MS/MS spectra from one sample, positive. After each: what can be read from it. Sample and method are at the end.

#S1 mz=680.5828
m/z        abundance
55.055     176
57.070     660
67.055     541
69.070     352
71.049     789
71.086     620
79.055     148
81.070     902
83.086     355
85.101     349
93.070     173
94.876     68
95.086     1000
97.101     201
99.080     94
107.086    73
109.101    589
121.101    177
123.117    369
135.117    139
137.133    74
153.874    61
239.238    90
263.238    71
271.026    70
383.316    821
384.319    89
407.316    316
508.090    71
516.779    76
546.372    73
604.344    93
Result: Likely formula C41H74O6 ([M+NH4]+, ion C41H78NO6+). Likely class: Glycerolipids. Confidence 0.93. Elutes at 7.5 min.
Annotated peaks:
55.055 = C4H7+
57.070 = C4H9+
67.055 = C5H7+
69.070 = C5H9+
71.049 = C4H7O+
71.086 = C5H11+
79.055 = C6H7+
81.070 = C6H9+
83.086 = C6H11+
85.101 = C6H13+
93.070 = C7H9+
95.086 = C7H11+
97.101 = C7H13+
99.080 = C6H11O+
107.086 = C8H11+
109.101 = C8H13+
121.101 = C9H13+
123.117 = C9H15+
135.117 = C10H15+
137.133 = C10H17+
239.238 = C16H31O+
263.238 = C18H31O+
383.316 = C23H43O4+
407.316 = C25H43O4+

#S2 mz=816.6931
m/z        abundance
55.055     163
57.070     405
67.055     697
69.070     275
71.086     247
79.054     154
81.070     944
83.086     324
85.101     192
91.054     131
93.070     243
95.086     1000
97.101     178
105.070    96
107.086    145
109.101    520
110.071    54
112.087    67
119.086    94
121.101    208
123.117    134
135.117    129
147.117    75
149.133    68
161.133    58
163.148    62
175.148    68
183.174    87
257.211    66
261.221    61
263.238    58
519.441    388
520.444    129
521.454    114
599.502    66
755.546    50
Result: Fragments with one fitting formula: 163.148 C12H19+, 161.133 C12H17+, 149.133 C11H17+, 147.117 C11H15+, 135.117 C10H15+, 123.117 C9H15+, 121.101 C9H13+, 119.086 C9H11+, 112.087 C5H10N3+, 110.071 C5H8N3+, 109.101 C8H13+, 107.086 C8H11+, 105.070 C8H9+, 97.101 C7H13+, 95.086 C7H11+, 93.070 C7H9+, 91.054 C7H7+, 85.101 C6H13+, 83.086 C6H11+, 81.070 C6H9+, 79.054 C6H7+, 71.086 C5H11+, 69.070 C5H9+, 67.055 C5H7+. No confident formula. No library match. Elutes at 7.9 min.

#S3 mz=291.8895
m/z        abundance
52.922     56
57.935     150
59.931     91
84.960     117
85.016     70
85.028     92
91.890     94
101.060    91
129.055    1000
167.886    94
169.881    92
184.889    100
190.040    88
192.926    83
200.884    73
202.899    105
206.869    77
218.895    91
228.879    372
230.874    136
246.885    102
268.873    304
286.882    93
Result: Reads as inorganic or metal-containing ion. Confidence 0.80. Elutes at 8.3 min.

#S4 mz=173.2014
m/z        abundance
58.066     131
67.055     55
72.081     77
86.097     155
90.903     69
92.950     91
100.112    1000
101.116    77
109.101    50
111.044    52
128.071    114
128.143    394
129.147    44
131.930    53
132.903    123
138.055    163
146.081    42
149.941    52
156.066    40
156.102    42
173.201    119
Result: Likely formula C10H24N2 ([M+H]+, ion C10H25N2+). Likely class: Organonitrogen compounds. A better scan would help confirm this. Confidence 0.80. Elutes at 8.4 min.
Annotated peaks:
58.066 = C3H8N+
67.055 = C5H7+
72.081 = C4H10N+
86.097 = C5H12N+ (C5H13N lost)
100.112 = C6H14N+ (C4H11N lost)
128.143 = C8H18N+ (C2H7N lost)
173.201 = C10H25N2+ precursor

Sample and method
Organism: Homo sapiens
Acquired on: Q Exactive
Run details: material: human milk
